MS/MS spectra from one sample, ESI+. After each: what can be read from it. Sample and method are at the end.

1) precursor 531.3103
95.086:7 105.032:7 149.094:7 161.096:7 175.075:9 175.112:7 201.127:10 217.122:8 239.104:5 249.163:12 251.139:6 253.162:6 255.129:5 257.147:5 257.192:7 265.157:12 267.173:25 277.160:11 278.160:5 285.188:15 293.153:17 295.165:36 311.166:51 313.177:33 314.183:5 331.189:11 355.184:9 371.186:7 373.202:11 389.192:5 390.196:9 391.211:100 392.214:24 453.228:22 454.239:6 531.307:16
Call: Small ions: 95.086 C7H11+. Candidate ion formulas, none certain: C26H47N2O7S+ (score 0.18, explains 100%). RT 2.2 min.

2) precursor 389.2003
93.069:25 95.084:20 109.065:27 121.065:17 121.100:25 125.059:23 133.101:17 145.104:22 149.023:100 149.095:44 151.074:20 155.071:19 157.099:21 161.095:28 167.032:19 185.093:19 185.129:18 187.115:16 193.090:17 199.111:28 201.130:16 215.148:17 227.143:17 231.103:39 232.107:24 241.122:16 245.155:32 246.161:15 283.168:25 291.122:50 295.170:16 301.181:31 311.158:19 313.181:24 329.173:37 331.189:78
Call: Candidate ion formulas, none certain: C22H29O6+ (score 0.13, explains 96%). RT 2.2 min.

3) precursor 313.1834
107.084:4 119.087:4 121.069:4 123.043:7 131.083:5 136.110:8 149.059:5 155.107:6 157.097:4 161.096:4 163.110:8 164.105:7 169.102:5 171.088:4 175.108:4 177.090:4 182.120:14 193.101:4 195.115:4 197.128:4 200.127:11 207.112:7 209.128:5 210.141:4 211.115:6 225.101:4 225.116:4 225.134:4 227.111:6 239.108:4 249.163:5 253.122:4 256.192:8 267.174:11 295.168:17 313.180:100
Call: Ion formula probably C20H25O3+. A better scan would help confirm this. RT 2.2 min.

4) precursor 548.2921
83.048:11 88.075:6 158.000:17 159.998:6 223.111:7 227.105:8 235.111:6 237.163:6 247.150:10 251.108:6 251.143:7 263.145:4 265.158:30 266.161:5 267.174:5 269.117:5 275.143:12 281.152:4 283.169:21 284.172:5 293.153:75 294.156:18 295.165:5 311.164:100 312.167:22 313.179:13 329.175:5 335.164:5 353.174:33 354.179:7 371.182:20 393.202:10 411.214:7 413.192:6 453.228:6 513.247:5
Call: C29H42NO9+; most likely C29H38O9 as [M+NH4]+. No structure assigned. Likely class: Prenol lipids. A better scan would help confirm this. RT 2.3 min.
Assigned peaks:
83.048 C5H7O+
223.111 C16H15O+
227.105 C15H15O2+
235.111 C17H15O+
237.163 C18H21+
247.150 C19H19+
251.108 C17H15O2+
251.143 C18H19O+
263.145 C19H19O+
265.158 C19H21O+
267.174 C19H23O+
269.117 C17H17O3+
275.143 C20H19O+
281.152 C19H21O2+
283.169 C19H23O2+
293.153 C20H21O2+
311.164 C20H23O3+
329.175 C20H25O4+
353.174 C22H25O4+ (C7H17NO5 lost)
371.182 C22H27O5+ (C7H15NO4 lost)
411.214 C25H31O5+ (C4H11NO4 lost)
413.192 C24H29O6+ (C5H13NO3 lost)
453.228 C27H33O6+ (C2H9NO3 lost)
513.247 C29H37O8+ (H2O + NH3 lost)

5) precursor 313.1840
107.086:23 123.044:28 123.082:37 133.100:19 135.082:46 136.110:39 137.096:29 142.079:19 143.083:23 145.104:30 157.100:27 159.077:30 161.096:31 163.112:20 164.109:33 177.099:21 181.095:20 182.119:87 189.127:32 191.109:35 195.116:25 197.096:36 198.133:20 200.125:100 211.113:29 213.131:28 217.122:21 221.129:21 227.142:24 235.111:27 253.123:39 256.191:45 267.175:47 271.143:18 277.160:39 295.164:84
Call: Small ions: 123.082 C8H11O+, 107.086 C8H11+. RT 2.3 min.

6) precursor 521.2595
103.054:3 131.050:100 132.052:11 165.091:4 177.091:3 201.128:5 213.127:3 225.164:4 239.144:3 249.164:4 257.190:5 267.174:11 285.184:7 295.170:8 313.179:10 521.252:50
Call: Ion formula probably C31H37O7+. A better scan would help confirm this. RT 2.3 min.
Assigned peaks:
131.050 C9H7O+
201.128 C14H17O+
257.190 C18H25O+
267.174 C19H23O+
285.184 C19H25O2+
521.252 C31H37O7+ (precursor)

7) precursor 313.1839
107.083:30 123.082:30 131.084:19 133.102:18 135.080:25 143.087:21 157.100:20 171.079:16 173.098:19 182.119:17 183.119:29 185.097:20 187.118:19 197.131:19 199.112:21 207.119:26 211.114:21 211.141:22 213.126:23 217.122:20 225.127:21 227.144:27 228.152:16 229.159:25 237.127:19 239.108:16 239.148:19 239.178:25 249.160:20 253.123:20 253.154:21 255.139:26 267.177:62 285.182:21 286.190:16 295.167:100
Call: Mass differences fit CH2O2 to 267.177. RT 2.3 min.

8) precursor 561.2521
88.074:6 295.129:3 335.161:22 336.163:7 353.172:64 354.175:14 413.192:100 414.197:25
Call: Ion formula probably C31H38NaO8+. RT 2.3 min.

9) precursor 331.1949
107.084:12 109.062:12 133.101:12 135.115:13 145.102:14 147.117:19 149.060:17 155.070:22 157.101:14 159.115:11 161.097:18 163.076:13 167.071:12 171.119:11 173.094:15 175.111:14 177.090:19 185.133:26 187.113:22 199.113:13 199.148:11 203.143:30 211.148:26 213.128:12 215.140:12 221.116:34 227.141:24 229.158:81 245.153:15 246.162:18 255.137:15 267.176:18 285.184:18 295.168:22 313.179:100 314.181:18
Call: Ion formula probably C20H27O4+. RT 2.4 min.
Assigned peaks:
107.084 C8H11+
133.101 C10H13+ (C10H14O4 lost)
135.115 C10H15+ (C10H12O4 lost)
145.102 C11H13+ (C9H14O4 lost)
147.117 C11H15+ (C9H12O4 lost)
149.060 C9H9O2+ (C11H18O2 lost)
155.070 C8H11O3+ (C12H16O lost)
157.101 C12H13+ (C8H14O4 lost)
159.115 C12H15+ (C8H12O4 lost)
161.097 C11H13O+ (C9H14O3 lost)
163.076 C10H11O2+ (C10H16O2 lost)
167.071 C9H11O3+ (C11H16O lost)
173.094 C12H13O+ (C8H14O3 lost)
175.111 C12H15O+ (C8H12O3 lost)
177.090 C11H13O2+ (C9H14O2 lost)
185.133 C14H17+ (C6H10O4 lost)
187.113 C13H15O+ (C7H12O3 lost)
199.113 C14H15O+ (C6H12O3 lost)
199.148 C15H19+ (C5H8O4 lost)
203.143 C14H19O+ (C6H8O3 lost)
211.148 C16H19+ (C4H8O4 lost)
213.128 C15H17O+ (C5H10O3 lost)
221.116 C13H17O3+ (C7H10O lost)
227.141 C16H19O+ (C4H8O3 lost)
229.158 C16H21O+ (C4H6O3 lost)
245.153 C16H21O2+ (C4H6O2 lost)
255.137 C17H19O2+ (C3H8O2 lost)
267.176 C19H23O+ (CH2O2 + H2O lost)
285.184 C19H25O2+ (CH2O2 lost)

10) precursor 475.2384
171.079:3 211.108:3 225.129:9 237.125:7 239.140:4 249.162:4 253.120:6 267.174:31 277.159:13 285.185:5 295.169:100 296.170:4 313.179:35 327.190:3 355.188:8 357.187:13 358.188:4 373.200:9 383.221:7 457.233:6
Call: Ion formula probably C26H35O8+. A better scan would help confirm this. RT 2.5 min.
Assigned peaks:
225.129 C16H17O+
237.125 C17H17O+
239.140 C17H19O+
249.162 C19H21+
253.120 C17H17O2+
267.174 C19H23O+
277.159 C20H21O+ (C6H14O7 lost)
285.185 C19H25O2+ (C7H10O6 lost)
355.188 C22H27O4+ (C4H8O4 lost)
373.200 C22H29O5+ (C4H6O3 lost)
383.221 C24H31O4+ (C2H4O4 lost)

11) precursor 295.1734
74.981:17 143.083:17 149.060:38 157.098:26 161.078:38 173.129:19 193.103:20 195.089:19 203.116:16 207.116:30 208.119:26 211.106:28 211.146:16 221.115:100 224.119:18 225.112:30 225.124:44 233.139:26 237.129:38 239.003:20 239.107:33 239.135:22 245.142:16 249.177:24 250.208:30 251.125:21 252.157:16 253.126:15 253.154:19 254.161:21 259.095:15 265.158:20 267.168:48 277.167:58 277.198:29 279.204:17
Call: Mass differences fit C3H6 to 253.126. Candidate ion formulas, none certain: C14H23N4O3+ (score 0.36, explains 68%). RT 2.5 min.

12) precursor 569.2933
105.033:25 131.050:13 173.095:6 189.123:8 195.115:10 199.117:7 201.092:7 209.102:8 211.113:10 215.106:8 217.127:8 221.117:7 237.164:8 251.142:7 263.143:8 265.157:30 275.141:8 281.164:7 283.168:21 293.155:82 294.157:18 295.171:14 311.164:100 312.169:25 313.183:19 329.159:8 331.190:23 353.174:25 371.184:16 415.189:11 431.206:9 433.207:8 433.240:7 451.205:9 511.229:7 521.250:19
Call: Ion formula probably C27H46NaO11+. This ion alone may not settle the call. RT 2.5 min.
Assigned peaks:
105.033 C7H5O+
131.050 C9H7O+
189.123 C11H18NaO+
201.092 C13H13O2+
209.102 C8H17O6+
211.113 C15H15O+
237.164 C18H21+
293.155 C20H21O2+
331.190 C18H28NaO4+
415.189 C18H32NaO9+ (C9H14O2 lost)
431.206 C24H31O7+ (C3H15NaO4 lost)

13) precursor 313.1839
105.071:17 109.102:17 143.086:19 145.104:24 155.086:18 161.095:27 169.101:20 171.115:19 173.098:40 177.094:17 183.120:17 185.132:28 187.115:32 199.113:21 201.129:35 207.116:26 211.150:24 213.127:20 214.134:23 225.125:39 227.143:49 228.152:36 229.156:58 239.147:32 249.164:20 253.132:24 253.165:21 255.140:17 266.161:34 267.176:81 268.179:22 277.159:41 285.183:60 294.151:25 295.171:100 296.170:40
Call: Mass differences fit CH2O2 to 267.176. Small ions: 109.102 C8H13+. RT 2.6 min.

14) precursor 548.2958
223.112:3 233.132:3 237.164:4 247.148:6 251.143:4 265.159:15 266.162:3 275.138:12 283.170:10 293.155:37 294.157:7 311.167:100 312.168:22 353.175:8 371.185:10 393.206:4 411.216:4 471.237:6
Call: Candidate ion formulas, none certain: C26H47NO9P+ (score 0.12, explains 100%). RT 2.6 min.

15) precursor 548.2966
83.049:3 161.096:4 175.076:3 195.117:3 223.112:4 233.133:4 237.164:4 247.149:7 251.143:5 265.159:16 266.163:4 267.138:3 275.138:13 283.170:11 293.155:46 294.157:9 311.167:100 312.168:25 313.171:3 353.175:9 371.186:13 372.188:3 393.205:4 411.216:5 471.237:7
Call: Candidate ion formulas, none certain: C26H47NO9P+ (score 0.12, explains 100%). RT 2.6 min.

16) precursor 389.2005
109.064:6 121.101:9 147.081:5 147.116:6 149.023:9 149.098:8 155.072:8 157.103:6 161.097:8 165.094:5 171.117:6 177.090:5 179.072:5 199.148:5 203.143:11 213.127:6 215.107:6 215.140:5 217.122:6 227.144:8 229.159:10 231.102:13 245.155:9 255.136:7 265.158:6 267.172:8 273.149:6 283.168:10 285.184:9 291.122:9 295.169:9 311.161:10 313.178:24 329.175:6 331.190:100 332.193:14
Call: Ion formula probably C22H29O6+. A better scan would help confirm this. RT 2.6 min.
Assigned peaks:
109.064 C7H9O+
121.101 C9H13+
147.081 C10H11O+
147.116 C11H15+
149.023 C8H5O3+
149.098 C10H13O+
157.103 C12H13+
161.097 C11H13O+
171.117 C13H15+
177.090 C11H13O2+
179.072 C10H11O3+
199.148 C15H19+ (C7H10O6 lost)
203.143 C14H19O+ (C8H10O5 lost)
213.127 C15H17O+ (C7H12O5 lost)
215.107 C14H15O2+ (C8H14O4 lost)
217.122 C14H17O2+ (C8H12O4 lost)
227.144 C16H19O+ (C6H10O5 lost)
229.159 C16H21O+ (C6H8O5 lost)
231.102 C14H15O3+ (C8H14O3 lost)
245.155 C16H21O2+ (C6H8O4 lost)
255.136 C17H19O2+ (C5H10O4 lost)
265.158 C19H21O+ (C3H8O5 lost)
267.172 C19H23O+ (C3H6O5 lost)
273.149 C17H21O3+ (C5H8O3 lost)
283.168 C19H23O2+ (C3H6O4 lost)
285.184 C19H25O2+ (C3H4O4 lost)
291.122 C16H19O5+ (C6H10O lost)
311.161 C20H23O3+ (C2H6O3 lost)
329.175 C20H25O4+ (C2H4O2 lost)
331.190 C20H27O4+ (C2H2O2 lost)

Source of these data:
Organism or sample type: Euphorbia abdelkuri
MS platform: Maxis II q-TOF
Study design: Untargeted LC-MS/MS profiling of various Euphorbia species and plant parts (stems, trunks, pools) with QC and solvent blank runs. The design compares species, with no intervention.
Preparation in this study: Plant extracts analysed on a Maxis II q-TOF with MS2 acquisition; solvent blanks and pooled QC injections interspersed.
Data set: Various plant parts
Repository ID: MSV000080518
